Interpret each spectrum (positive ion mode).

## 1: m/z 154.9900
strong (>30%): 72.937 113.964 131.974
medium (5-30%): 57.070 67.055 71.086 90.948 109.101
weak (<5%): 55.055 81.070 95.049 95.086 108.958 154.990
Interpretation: Likely inorganic or metal-containing ion. Estimated probability 0.80. RT = 213 s

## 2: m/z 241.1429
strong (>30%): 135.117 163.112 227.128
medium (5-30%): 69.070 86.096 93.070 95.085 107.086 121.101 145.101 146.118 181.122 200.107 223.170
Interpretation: Losses from the precursor: C2H4O2 to 181.122, C6H10O4 to 95.085. Small ions: 135.117 C10H15+, 121.101 C9H13+, 107.086 C8H11+, 95.085 C7H11+, 93.070 C7H9+, 86.096 C5H12N+, 69.070 C5H9+. RT = 206 s

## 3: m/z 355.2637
strong (>30%): 73.029 [C3H5O2+] 81.070 [C6H9+] 89.060 95.086 [C7H11+] 133.086 147.080 [C10H11O+] 173.095 [C12H13O+]
medium (5-30%): 85.065 [C5H9O+] 91.054 [C7H7+] 93.070 [C7H9+] 109.101 [C8H13+] 121.065 [C8H9O+] 123.117 [C9H15+] 355.259 [C24H35O2+ (precursor)]
Interpretation: Best ion formula, uncertain: C24H35O2+. Estimated probability 0.56. RT = 220 s

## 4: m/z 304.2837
strong (>30%): 304.284 [C17H38NO3+ (precursor)]
medium (5-30%): 56.050 [C3H6N+] 57.070 [C4H9+] 58.066 [C3H8N+] 71.086 [C5H11+] 74.060 [C3H8NO+] 85.101 [C6H13+] 88.076 [C4H10NO+] 122.081 [C4H12NO3+] 256.263 [C16H34NO+ (loss of CH4O2)]
weak (<5%): 86.060 [C4H8NO+] 91.054 [C7H7+] 118.086 [C5H12NO2+] 243.251
Interpretation: Ion C17H38NO3+, likely [M+H]+ of C17H37NO3; structure open. Class: Organonitrogen compounds. Estimated probability 0.83. RT = 213 s.
Ranked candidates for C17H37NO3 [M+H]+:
N,N-bis(2-hydroxyethyl)tridecan-1-amine oxide, CCCCCCCCCCCCC[N+]([O-])(CCO)CCO: 49%
none of these: 51%

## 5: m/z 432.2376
strong (>30%): 105.070 [C8H9+]
medium (5-30%): 69.034 [C4H5O+] 89.060 121.065 [C8H9O+] 133.086 147.065 [C6H11O4+]
weak (<5%): 93.070 106.073 111.044 119.049 129.055 [C6H9O3+] 133.065 267.122 387.180
Interpretation: Ion C24H34NO6+, likely [M+NH4]+ of C24H30O6; structure open. Estimated probability 0.73. RT = 213 s.
Ranked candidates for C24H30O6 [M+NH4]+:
Cc1ccc(C2OC3COC(c4ccc(C(C)C)cc4)OC3C(C(O)CO)O2)cc1 (in silico): 11%
none of these: 89%

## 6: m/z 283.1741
strong (>30%): 89.060 [C4H9O2+] 91.054 [C7H7+] 133.086 [C6H13O3+]
medium (5-30%): 59.050 [C3H7O+] 73.029 [C3H5O2+] 93.070 [C7H9+] 107.086 [C8H11+] 119.049 [C8H7O+] 133.065 [C9H9O+] 177.112 [C8H17O4+] 219.174 239.150 [C10H23O6+ (loss of C2H4O)] 247.170 265.179
Interpretation: Likely Hexaethylene glycol, OCCOCCOCCOCCOCCOCCO (C12H26O7, [M+H]+). Estimated probability 0.79. RT = 202 s.
Ranked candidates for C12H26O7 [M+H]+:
Hexaethylene glycol, OCCOCCOCCOCCOCCOCCO: 79%
none of these: 21%

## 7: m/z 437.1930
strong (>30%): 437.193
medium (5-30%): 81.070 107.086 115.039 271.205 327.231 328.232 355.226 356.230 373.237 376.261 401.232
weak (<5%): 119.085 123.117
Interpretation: Best ion formula, uncertain: C24H30NaO6+. This scan alone may not settle the call. RT = 224 s

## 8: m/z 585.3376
strong (>30%): 216.123 [C10H18NO4+]
medium (5-30%): 81.070 [C6H9+] 84.081 [C5H10N+] 102.091 [C5H12NO+] 115.039 [C5H7O3+] 123.117 [C9H15+] 159.065 [C7H11O4+] 202.107 [C9H16NO4+] 217.126 371.218 [C18H31N2O6+] 585.339 [C29H49N2O10+ (precursor)]
weak (<5%): 99.044 [C5H7O2+] 176.092 242.139
Interpretation: Best ion formula, uncertain: C29H49N2O10+. Estimated probability 0.58. RT = 205 s

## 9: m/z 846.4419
strong (>30%): 119.086 [C9H11+]
medium (5-30%): 135.080 [C9H11O+] 415.212 [C24H31O6+]
weak (<5%): 69.034 83.049 107.086 [C8H11+] 111.044 120.089 129.054 133.065 136.084 147.065 281.138 [C15H21O5+] 416.215
Interpretation: Best ion formula, uncertain: C48H64NO12+. This ion alone may not settle the call. Estimated probability 0.71. RT = 232 s

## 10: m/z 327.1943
strong (>30%): 75.044 [C3H7O2+] 113.000
medium (5-30%): 57.034 [C3H5O+] 57.070 [C4H9+] 71.086 [C5H11+] 85.101 [C6H13+] 89.060 133.086 215.201
weak (<5%): 83.086 97.065 127.050 169.026 327.193 [C21H27O3+ (precursor)]
Interpretation: Best ion formula, uncertain: C21H27O3+. The call may need more than this one scan. Estimated probability 0.54. RT = 207 s

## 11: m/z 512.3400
strong (>30%): 59.050 [C3H7O+] 131.070 [C6H11O3+]
medium (5-30%): 86.096 103.075 [C5H11O2+] 115.075 [C6H11O2+]
weak (<5%): 57.034 85.065 97.065 117.091 132.075 168.175 189.112 327.265 447.347
Interpretation: Best ion formula, uncertain: C24H50NO10+. Estimated probability 0.64. RT = 203 s

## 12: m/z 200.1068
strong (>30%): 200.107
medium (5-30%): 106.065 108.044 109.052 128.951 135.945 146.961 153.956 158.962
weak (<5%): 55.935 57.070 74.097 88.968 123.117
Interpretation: Ion C13H14NO+, likely [M+H]+ of C13H13NO; structure open. RT = 208 s

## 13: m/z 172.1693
strong (>30%): 172.170 [C10H22NO+ (precursor)]
medium (5-30%): 60.045 [C2H6NO+] 116.107 [C6H14NO+ (loss of C4H8)] 130.159 [C8H20N+ (loss of C2H2O)] 149.940 150.014
weak (<5%): 57.070 [C4H9+] 86.097 [C5H12N+ (loss of C5H10O)] 90.903 122.019 130.967 131.930 132.004 148.977
Interpretation: Ion C10H22NO+, likely [M+H]+ of C10H21NO; structure open. This scan alone may not settle the call. Estimated probability 0.85. RT = 203 s.
Ranked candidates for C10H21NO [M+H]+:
N,N-Dibutylacetamide, CCCCN(CCCC)C(C)=O: 25%
none of these: 75%

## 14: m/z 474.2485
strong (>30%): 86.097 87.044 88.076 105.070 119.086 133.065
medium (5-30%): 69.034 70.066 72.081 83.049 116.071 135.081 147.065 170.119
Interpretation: Tentative formulas, best first: C26H36NO7+ 0.78; C19H41NO10P+ 0.11. If C26H36NO7+: fragment formulas: 147.065 C6H11O4+, 135.081 C9H11O+, 133.065 C9H9O+, 119.086 C9H11+, 105.070 C8H9+, 87.044 C4H7O2+, 83.049 C5H7O+, 69.034 C4H5O+. RT = 212 s

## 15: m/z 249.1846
strong (>30%): 93.070 [C7H9+] 119.086 [C9H11+] 147.117 [C11H15+] 222.185 249.185 [C16H25O2+ (precursor)]
medium (5-30%): 81.070 [C6H9+] 95.086 [C7H11+] 105.070 [C8H9+] 107.086 [C8H11+] 121.101 [C9H13+] 133.101 [C10H13+] 135.117 [C10H15+] 203.179 [C15H23+ (loss of CH2O2)] 231.173 [C16H23O+ (loss of H2O)]
Interpretation: The ion is C16H25O2+. Estimated probability 1.00. RT = 209 s

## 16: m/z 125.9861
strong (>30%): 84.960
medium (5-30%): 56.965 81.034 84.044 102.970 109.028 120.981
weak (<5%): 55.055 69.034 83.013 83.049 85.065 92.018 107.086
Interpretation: Likely calcium adduct ion: CaC3H4NO2+. Estimated probability 0.65. RT = 235 s

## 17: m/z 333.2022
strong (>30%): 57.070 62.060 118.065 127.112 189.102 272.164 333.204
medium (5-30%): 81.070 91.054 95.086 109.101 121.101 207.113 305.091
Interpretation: The ion is C18H30NaO4+. This ion alone may not settle the call. RT = 201 s

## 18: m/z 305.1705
strong (>30%): 83.049 [C5H7O+] 84.044 123.117 [C9H15+] 125.096 [C8H13O+]
medium (5-30%): 55.055 [C4H7+] 56.050 83.086 [C6H11+] 86.060 95.086 [C7H11+] 107.086 [C8H11+] 122.109 133.065 [C9H9O+] 140.120 170.117
Interpretation: Best ion formula, uncertain: C16H26NaO4+. This scan alone may not settle the call. Estimated probability 0.78. RT = 201 s

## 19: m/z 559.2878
strong (>30%): 98.984 [H4O4P+] 299.257 [C18H35O3+]
medium (5-30%): 59.050 [C3H7O+] 69.070 [C5H9+] 81.070 [C6H9+] 83.086 [C6H11+] 95.086 [C7H11+] 109.028 [C6H5O2+] 109.101 [C8H13+] 155.011 [C3H8O5P+] 173.021 [C3H10O6P+] 261.037 [C6H14O9P+] 335.073 [C9H20O11P+] 387.276 [C21H39O6+]
Interpretation: Tentatively the lipid LPI 15:0 (C24H47O12P, [M+H]+). Estimated probability 0.59. RT = 216 s

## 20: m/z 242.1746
strong (>30%): 97.065 [C6H9O+] 182.154 [C11H20NO+ (loss of C2H4O2)]
medium (5-30%): 69.070 [C5H9+] 86.096 [C5H12N+] 226.081
weak (<5%): 57.070 79.054 81.070 95.085 146.118 147.117 210.149 [C12H20NO2+ (loss of CH4O)] 229.144 242.174 [C13H24NO3+ (precursor)]
Interpretation: Ion C13H24NO3+, likely [M+H]+ of C13H23NO3; structure open. Class: Carboxylic acids and derivatives. Estimated probability 0.86. RT = 211 s.
Ranked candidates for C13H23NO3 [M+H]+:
CCCC=CC(=O)NC(C(=O)OC)C(C)CC: 14%
none of these: 86%

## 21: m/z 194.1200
strong (>30%): 135.044 [C8H7O2+ (loss of C3H9N)] 194.118 [C11H16NO2+ (precursor)]
medium (5-30%): 57.070 [C4H9+] 58.066 [C3H8N+] 89.060
weak (<5%): 87.044 95.085 107.049 [C7H7O+ (loss of C4H9NO)] 109.101 [C8H13+ (loss of C3H3NO2)] 111.968 133.086 135.117 [C10H15+ (loss of CHNO2)] 136.048 137.096
Interpretation: Ion C11H16NO2+, likely [M+H]+ of C11H15NO2; structure open. Estimated probability 0.81. RT = 220 s.
Ranked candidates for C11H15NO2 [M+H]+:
Butyl 4-aminobenzoate, CCCCOC(=O)c1ccc(N)cc1: 20%
pentyl pyridine-4-carboxylate, CCCCCOC(=O)c1ccncc1: 4%
none of these: 76%

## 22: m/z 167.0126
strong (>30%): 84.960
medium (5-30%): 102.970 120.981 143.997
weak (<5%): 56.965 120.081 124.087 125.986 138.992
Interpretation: Likely inorganic or metal-containing ion. Estimated probability 0.80. RT = 229 s

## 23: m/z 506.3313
strong (>30%): 95.086 [C7H11+] 106.050 [C3H8NO3+] 118.050 [C4H8NO3+] 238.253 [C16H32N+] 326.269 [C19H36NO3+] 344.280 [C19H38NO4+]
medium (5-30%): 67.054 [C5H7+] 69.070 [C5H9+] 81.070 [C6H9+] 83.086 [C6H11+] 97.101 [C7H13+] 109.101 [C8H13+] 123.117 [C9H15+] 327.272
Interpretation: Best ion formula, uncertain: C25H48NO9+. Estimated probability 0.76. RT = 229 s

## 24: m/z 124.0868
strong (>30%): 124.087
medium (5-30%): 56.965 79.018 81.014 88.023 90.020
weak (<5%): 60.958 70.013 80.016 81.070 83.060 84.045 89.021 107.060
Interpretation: Best ion formula, uncertain: C6H10N3+. RT = 226 s

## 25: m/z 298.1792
strong (>30%): 133.065 [C9H9O+] 270.185 [C18H24NO+ (loss of CO)] 298.180 [C19H24NO2+ (precursor)]
medium (5-30%): 87.044 [C4H7O2+] 134.068
weak (<5%): 57.070 69.070 95.086 [C7H11+] 105.070 107.086 109.101 123.080 197.153 280.263
Interpretation: Best ion formula, uncertain: C19H24NO2+. This ion alone may not settle the call. Estimated probability 0.62. RT = 224 s

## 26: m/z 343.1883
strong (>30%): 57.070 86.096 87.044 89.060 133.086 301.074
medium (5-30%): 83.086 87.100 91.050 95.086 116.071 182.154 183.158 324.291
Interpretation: Small ions: 116.071 C5H10NO2+, 95.086 C7H11+, 89.060 C4H9O2+, 87.044 C4H7O2+, 86.096 C5H12N+, 83.086 C6H11+, 57.070 C4H9+. RT = 201 s

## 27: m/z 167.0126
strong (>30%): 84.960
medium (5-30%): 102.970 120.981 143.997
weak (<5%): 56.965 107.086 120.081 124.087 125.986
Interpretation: Likely calcium adduct ion: CaC5H7N2O2+. Estimated probability 0.89. RT = 206 s

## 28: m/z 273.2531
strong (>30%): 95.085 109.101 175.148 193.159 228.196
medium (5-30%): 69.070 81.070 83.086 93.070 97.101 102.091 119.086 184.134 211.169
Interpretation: Losses from the precursor: C2H7N to 228.196. Small ions: 97.101 C7H13+, 83.086 C6H11+, 69.070 C5H9+. Tentative formulas, best first: C15H33N2O2+ 0.12. RT = 200 s

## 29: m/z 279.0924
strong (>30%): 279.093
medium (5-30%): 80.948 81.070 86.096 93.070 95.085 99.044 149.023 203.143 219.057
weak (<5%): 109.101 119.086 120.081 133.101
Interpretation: Small ions: 120.081 C8H10N+, 86.096 C5H12N+. RT = 203 s

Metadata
Source given for the study: environmental samples
Mass spectrometer: Q Exactive
Preparation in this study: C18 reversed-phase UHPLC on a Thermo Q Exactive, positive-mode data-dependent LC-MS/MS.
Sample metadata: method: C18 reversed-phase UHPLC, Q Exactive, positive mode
Title: EMP 500 Metabolomics
Keywords: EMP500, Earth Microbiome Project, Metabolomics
